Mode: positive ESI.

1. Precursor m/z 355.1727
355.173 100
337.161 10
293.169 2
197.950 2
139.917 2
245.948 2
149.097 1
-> Tentative composition C16H28NaO7+. This scan alone may not settle the call. Retention 2.4 min.

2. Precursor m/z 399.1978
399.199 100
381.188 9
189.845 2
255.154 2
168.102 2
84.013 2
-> Tentative composition C18H32NaO8+. Retention 2.4 min.
Peak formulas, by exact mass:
  381.188: C18H30NaO7+
  399.199: C18H32NaO8+ (precursor)

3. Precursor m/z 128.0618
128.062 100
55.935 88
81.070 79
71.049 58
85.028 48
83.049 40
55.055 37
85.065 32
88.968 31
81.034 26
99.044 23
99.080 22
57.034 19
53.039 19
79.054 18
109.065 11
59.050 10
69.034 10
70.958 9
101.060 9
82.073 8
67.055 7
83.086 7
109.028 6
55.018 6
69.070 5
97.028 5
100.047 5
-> By mass alone: 79.054 C6H7+, 67.055 C5H7+. Formula: undetermined. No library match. Retention 2.4 min.

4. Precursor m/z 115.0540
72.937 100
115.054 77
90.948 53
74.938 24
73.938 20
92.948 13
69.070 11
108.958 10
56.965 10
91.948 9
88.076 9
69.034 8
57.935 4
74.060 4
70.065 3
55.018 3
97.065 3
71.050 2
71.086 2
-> Ion formula C9H7+; adduct and structure open. Another ion of the same compound would help confirm this. Much of the strong signal is not assigned to this ion. Retention 2.4 min.

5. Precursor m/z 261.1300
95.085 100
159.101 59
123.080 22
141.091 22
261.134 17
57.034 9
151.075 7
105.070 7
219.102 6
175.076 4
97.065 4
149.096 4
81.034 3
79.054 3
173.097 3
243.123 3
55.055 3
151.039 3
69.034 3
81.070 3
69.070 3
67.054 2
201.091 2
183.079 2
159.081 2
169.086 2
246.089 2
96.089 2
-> Tentative composition C12H21O6+. Retention 2.4 min.
Candidates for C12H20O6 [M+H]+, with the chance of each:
  0.05 CC(=O)OC1C(C)(CO)OC(C)C1(C)OC(C)=O
  0.04 CC(=O)OCC1OC(C)C(OC(C)=O)C(O)C1C
  0.04 4,7-diacetyloxy-3-methylheptanoic acid, CC(=O)OCCCC(OC(C)=O)C(C)CC(=O)O
  0.87 something else
Peak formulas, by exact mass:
  57.034: C3H5O+
  95.085: C7H11+
  105.070: C8H9+
  141.091: C8H13O2+
  151.075: C9H11O2+
  159.101: C8H15O3+
  261.134: C12H21O6+ (precursor)

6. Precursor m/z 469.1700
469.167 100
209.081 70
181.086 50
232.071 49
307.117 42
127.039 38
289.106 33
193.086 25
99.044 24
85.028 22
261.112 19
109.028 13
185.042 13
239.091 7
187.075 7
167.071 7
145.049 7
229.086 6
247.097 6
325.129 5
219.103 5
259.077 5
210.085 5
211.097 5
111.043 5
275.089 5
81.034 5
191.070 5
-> Mass differences fit C6H10O5 to 307.117. By mass alone: 145.049 C6H9O4+, 127.039 C6H7O3+, 109.028 C6H5O2+, 99.044 C5H7O2+, 85.028 C4H5O2+, 81.034 C5H5O+. Formula: undetermined. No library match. Retention 2.4 min.

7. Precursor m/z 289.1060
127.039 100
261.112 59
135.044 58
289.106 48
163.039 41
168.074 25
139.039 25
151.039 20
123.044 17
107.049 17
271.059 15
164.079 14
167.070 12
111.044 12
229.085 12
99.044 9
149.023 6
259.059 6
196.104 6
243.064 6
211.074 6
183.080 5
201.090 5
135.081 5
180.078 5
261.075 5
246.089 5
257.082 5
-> Tentative composition C16H17O5+. Another ion of the same compound would help confirm this. Retention 2.5 min.
Peak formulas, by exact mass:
  99.044: C5H7O2+
  107.049: C7H7O+
  111.044: C6H7O2+
  123.044: C7H7O2+
  127.039: C6H7O3+
  135.044: C8H7O2+
  139.039: C7H7O3+
  149.023: C8H5O3+
  151.039: C8H7O3+
  163.039: C9H7O3+
  167.070: C9H11O3+
  183.080: C13H11O+
  201.090: C13H13O2+
  211.074: C14H11O2+
  229.085: C14H13O3+
  243.064: C14H11O4+
  257.082: C15H13O4+
  259.059: C14H11O5+
  261.075: C14H13O5+
  261.112: C15H17O4+
  289.106: C16H17O5+ (precursor)

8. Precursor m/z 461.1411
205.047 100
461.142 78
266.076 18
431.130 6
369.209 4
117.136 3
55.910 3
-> Likely formula C21H26O10 ([M+Na]+, ion C21H26NaO10+). Retention 2.5 min.
Candidates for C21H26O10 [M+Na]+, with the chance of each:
  0.23 COc1cc(C(=O)C(CO)Oc2c(OC)cc(C(O)C(O)CO)cc2OC)ccc1O (in silico)
  0.77 something else
Peak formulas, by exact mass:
  205.047: C9H10NaO4+
  266.076: C11H15NaO6+•
  431.130: C20H24NaO9+
  461.142: C21H26NaO10+ (precursor)

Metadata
Organism or sample type: Homo sapiens
Mass spectrometer: Q Exactive
Preparation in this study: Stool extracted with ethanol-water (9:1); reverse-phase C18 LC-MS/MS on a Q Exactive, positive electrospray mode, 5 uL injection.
Material: stool
Treatment: sleep restriction/sleep loss
Time: visit 1
Extract: ethanol-water (9:1)
Method: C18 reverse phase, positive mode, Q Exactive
Study: ONR Primary - Stool
Keywords: metabolomics, GNPS, Humans, Sleep
